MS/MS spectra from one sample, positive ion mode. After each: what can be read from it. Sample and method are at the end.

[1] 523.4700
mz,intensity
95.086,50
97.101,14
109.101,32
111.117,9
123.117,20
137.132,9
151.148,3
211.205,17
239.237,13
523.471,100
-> Best ion formula, uncertain: C33H63O4+. RT = 70.8 min.
Peaks:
523.471: precursor
239.237: C16H31O+
211.205: C14H27O+
151.148: C11H19+
137.132: C10H17+
123.117: C9H15+
111.117: C8H15+
109.101: C8H13+
97.101: C7H13+
95.086: C7H11+

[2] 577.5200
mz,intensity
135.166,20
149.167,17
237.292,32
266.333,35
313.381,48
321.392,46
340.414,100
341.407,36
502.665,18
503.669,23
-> Ion formula C37H69O4+; adduct and structure open. A better scan would help confirm this. RT = 70.9 min

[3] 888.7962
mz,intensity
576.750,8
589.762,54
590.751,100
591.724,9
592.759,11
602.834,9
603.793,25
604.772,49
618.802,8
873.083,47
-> Ion formula C56H106NO6+; adduct and structure open. A better scan would help confirm this. RT = 71.1 min

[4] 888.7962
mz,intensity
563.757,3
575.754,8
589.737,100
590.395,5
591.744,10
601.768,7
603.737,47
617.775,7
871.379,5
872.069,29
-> Ion formula C56H106NO6+; adduct and structure open. A better scan would help confirm this. Some main peaks are unassigned, so the spectrum may be mixed. RT = 71.1 min

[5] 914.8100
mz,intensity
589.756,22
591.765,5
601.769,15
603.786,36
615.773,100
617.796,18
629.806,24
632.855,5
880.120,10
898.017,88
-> Best ion formula, uncertain: C58H108NO6+. A better scan would help confirm this. RT = 71.2 min

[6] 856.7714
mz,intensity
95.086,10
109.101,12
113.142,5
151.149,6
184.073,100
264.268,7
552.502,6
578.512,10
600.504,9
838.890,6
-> By mass alone: 151.149 C11H19+, 109.101 C8H13+, 95.086 C7H11+. No formula scored well. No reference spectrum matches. RT = 71.3 min

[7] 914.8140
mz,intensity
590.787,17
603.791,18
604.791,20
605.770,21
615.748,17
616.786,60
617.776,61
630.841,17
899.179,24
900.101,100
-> Best ion formula, uncertain: C58H108NO6+. RT = 71.3 min

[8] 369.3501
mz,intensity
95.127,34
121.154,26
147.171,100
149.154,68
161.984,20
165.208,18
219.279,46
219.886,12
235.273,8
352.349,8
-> Ion formula C27H45+; adduct and structure open. A better scan would help confirm this. Some main peaks are unassigned, so the spectrum may be mixed. RT = 71.3 min

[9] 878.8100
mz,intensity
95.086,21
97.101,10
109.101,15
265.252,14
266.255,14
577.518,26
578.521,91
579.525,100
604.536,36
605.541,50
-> By mass alone: 109.101 C8H13+, 97.101 C7H13+, 95.086 C7H11+. No formula scored well. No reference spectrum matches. RT = 71.3 min

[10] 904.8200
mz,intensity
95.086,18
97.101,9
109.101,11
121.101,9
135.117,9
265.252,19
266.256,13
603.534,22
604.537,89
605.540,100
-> Best ion formula, uncertain: C57H108NO6+. The selected precursor is its M+2 isotope peak. RT = 71.4 min

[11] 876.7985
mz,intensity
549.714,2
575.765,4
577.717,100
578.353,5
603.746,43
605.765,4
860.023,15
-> Ion formula C55H106NO6+; adduct and structure open. A better scan would help confirm this. RT = 71.4 min

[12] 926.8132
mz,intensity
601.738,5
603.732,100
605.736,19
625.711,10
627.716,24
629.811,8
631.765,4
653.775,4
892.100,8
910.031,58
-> Best ion formula, uncertain: C59H108NO6+. RT = 71.5 min

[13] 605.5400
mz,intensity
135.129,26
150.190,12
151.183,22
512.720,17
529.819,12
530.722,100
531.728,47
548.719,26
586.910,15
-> Ion formula C39H71O4+; adduct and structure open. The selected precursor is its M+2 isotope peak. RT = 71.5 min

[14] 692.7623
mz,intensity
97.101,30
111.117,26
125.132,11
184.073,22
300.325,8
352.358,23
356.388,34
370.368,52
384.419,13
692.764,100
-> Likely inorganic or metal-containing ion. A better scan would help confirm this. RT = 71.7 min

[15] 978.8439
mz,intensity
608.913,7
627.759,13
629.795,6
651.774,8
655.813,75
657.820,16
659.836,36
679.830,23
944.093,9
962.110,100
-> Best ion formula, uncertain: C63H112NO6+. RT = 71.7 min

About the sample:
Organism: Homo sapiens
MS platform: LTQ Orbitrap Velos
Preparation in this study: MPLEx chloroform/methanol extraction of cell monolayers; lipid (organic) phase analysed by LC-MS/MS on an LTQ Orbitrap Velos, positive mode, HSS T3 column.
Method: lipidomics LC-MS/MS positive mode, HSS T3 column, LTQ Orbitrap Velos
Material: primary human airway epithelial cells
Treatment: icMERS-CoV infection
Time: 0 h
Study: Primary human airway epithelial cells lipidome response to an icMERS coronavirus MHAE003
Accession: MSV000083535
